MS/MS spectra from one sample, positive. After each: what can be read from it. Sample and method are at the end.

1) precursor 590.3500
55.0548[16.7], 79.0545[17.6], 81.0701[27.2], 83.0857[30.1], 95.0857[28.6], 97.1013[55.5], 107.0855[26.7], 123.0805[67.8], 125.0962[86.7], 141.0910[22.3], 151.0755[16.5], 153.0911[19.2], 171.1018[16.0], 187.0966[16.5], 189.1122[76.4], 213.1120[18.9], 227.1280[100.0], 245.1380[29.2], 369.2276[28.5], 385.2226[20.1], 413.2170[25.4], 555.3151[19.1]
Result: Ion formula probably C29H52NO11+. Estimated probability 0.67. tR 4.7 min.
Peak formulas, by exact mass: 55.0548 C4H7+; 79.0545 C6H7+; 81.0701 C6H9+; 83.0857 C6H11+; 95.0857 C7H11+; 97.1013 C7H13+; 107.0855 C8H11+; 141.0910 C8H13O2+; 151.0755 C9H11O2+; 153.0911 C9H13O2+; 171.1018 C9H15O3+; 187.0966 C9H15O4+; 189.1122 C9H17O4+; 213.1120 C11H17O4+; 227.1280 C12H19O4+; 245.1380 C12H21O5+; 369.2276 C20H33O6+; 385.2226 C20H33O7+; 413.2170 C21H33O8+; 555.3151 C29H47O10+

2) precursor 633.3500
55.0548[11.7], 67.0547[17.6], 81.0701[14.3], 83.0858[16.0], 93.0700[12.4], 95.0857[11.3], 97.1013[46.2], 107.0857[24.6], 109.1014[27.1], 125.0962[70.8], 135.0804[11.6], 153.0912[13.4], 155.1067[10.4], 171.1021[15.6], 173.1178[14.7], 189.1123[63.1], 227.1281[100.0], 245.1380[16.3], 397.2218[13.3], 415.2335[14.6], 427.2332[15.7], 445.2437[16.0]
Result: Ion formula probably C31H53O13+. This ion alone may not settle the call. Estimated probability 0.64. tR 4.7 min.
Peak formulas, by exact mass: 55.0548 C4H7+; 67.0547 C5H7+; 81.0701 C6H9+; 83.0858 C6H11+; 93.0700 C7H9+; 95.0857 C7H11+; 97.1013 C7H13+; 107.0857 C8H11+; 109.1014 C8H13+; 153.0912 C9H13O2+; 155.1067 C9H15O2+; 171.1021 C9H15O3+; 173.1178 C9H17O3+; 189.1123 C9H17O4+; 227.1281 C12H19O4+; 245.1380 C12H21O5+; 397.2218 C21H33O7+; 415.2335 C21H35O8+; 427.2332 C22H35O8+; 445.2437 C22H37O9+

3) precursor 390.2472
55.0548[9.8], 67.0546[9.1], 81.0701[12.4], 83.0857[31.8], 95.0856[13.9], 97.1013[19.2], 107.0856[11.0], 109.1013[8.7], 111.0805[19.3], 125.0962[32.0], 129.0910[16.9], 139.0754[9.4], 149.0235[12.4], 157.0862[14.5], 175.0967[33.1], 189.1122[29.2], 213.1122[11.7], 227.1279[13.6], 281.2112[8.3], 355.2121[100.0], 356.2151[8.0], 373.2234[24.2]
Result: Ion formula probably C19H36NO7+. Estimated probability 0.64. tR 4.6 min.
Peak formulas, by exact mass: 55.0548 C4H7+; 67.0546 C5H7+; 81.0701 C6H9+; 83.0857 C6H11+; 95.0856 C7H11+; 97.1013 C7H13+; 107.0856 C8H11+; 109.1013 C8H13+; 111.0805 C7H11O+; 129.0910 C7H13O2+; 139.0754 C8H11O2+; 149.0235 C8H5O3+; 157.0862 C8H13O3+; 175.0967 C8H15O4+; 189.1122 C9H17O4+; 213.1122 C11H17O4+; 227.1279 C12H19O4+; 281.2112 C17H29O3+; 355.2121 C19H31O6+; 373.2234 C19H33O7+

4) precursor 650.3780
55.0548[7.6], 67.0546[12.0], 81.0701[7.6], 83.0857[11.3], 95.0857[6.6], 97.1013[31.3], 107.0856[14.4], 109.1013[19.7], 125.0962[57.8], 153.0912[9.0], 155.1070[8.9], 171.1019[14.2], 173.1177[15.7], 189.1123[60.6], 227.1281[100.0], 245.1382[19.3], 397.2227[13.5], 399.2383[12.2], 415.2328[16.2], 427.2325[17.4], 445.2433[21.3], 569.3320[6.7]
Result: Ion formula probably C31H56NO13+. tR 4.6 min.
Peak formulas, by exact mass: 55.0548 C4H7+; 67.0546 C5H7+; 81.0701 C6H9+; 83.0857 C6H11+; 95.0857 C7H11+; 97.1013 C7H13+; 107.0856 C8H11+; 109.1013 C8H13+; 153.0912 C9H13O2+; 155.1070 C9H15O2+; 171.1019 C9H15O3+; 173.1177 C9H17O3+; 189.1123 C9H17O4+; 227.1281 C12H19O4+; 245.1382 C12H21O5+; 397.2227 C21H33O7+; 399.2383 C21H35O7+; 415.2328 C21H35O8+; 427.2325 C22H35O8+; 445.2433 C22H37O9+; 569.3320 C30H49O10+

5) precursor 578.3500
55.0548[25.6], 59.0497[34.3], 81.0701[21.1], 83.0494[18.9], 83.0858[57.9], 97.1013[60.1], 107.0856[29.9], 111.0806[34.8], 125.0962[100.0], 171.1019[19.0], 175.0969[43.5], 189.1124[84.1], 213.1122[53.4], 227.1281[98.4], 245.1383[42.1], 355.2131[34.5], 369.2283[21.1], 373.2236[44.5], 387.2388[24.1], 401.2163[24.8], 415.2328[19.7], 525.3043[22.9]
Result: Ion formula probably C28H52NO11+. tR 4.6 min.
Peak formulas, by exact mass: 55.0548 C4H7+; 59.0497 C3H7O+; 81.0701 C6H9+; 83.0494 C5H7O+; 83.0858 C6H11+; 97.1013 C7H13+; 107.0856 C8H11+; 111.0806 C7H11O+; 171.1019 C9H15O3+; 175.0969 C8H15O4+; 189.1124 C9H17O4+; 213.1122 C11H17O4+; 227.1281 C12H19O4+; 245.1383 C12H21O5+; 355.2131 C19H31O6+; 369.2283 C20H33O6+; 373.2236 C19H33O7+; 387.2388 C20H35O7+; 401.2163 C20H33O8+; 415.2328 C21H35O8+; 525.3043 C28H45O9+

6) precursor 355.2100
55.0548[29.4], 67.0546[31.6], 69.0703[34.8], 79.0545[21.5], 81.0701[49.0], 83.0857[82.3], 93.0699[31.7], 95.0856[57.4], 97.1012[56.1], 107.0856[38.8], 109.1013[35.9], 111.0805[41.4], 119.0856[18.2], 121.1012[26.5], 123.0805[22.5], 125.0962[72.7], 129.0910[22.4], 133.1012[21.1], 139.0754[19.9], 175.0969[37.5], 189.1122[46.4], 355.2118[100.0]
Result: Ion formula probably C19H31O6+. Estimated probability 0.88. tR 4.6 min.
Peak formulas, by exact mass: 55.0548 C4H7+; 67.0546 C5H7+; 69.0703 C5H9+; 79.0545 C6H7+; 81.0701 C6H9+; 83.0857 C6H11+; 93.0699 C7H9+; 95.0856 C7H11+; 97.1012 C7H13+; 107.0856 C8H11+; 109.1013 C8H13+; 111.0805 C7H11O+; 119.0856 C9H11+; 129.0910 C7H13O2+; 139.0754 C8H11O2+; 175.0969 C8H15O4+; 189.1122 C9H17O4+; 355.2118 precursor

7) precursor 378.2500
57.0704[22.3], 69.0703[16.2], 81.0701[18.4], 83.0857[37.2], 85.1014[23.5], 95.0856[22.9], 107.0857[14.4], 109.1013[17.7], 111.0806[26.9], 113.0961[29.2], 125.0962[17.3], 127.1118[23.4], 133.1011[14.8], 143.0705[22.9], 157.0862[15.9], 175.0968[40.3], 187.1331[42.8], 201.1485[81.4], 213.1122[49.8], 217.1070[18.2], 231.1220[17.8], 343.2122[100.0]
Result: Ion formula probably C18H36NO7+. This scan alone may not settle the call. Estimated probability 0.59. tR 4.7 min.
Peak formulas, by exact mass: 57.0704 C4H9+; 69.0703 C5H9+; 81.0701 C6H9+; 83.0857 C6H11+; 85.1014 C6H13+; 95.0856 C7H11+; 107.0857 C8H11+; 109.1013 C8H13+; 111.0806 C7H11O+; 113.0961 C7H13O+; 127.1118 C8H15O+; 143.0705 C7H11O3+; 157.0862 C8H13O3+; 175.0968 C8H15O4+; 187.1331 C10H19O3+; 201.1485 C11H21O3+; 217.1070 C10H17O5+; 231.1220 C11H19O5+; 343.2122 C18H31O6+

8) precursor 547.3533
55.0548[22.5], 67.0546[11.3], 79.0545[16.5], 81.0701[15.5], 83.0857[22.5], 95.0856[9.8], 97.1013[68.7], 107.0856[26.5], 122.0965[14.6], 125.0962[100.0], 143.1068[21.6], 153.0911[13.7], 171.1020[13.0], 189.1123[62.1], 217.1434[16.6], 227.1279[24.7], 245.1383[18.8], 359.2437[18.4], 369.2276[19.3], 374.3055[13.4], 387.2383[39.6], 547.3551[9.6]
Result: Low-mass fragments fit 171.1020 C9H15O3+, 122.0965 C8H12N+, 107.0856 C8H11+, 97.1013 C7H13+, 95.0856 C7H11+, 83.0857 C6H11+, 81.0701 C6H9+, 79.0545 C6H7+, 67.0546 C5H7+, 55.0548 C4H7+. Candidate ion formulas, none certain: C27H52N2O7P+ (100% of fragment height). tR 4.7 min.

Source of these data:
Organism: Homo sapiens
Mass spectrometer: Q Exactive
Material: feces
Method: C18 positive ESI, Q Exactive
Extract: ethanol-water (9:1)
Clinical group: healthy
Title: Amerindians UrbanizationGradient
Keywords: feces, urine, skin, urban
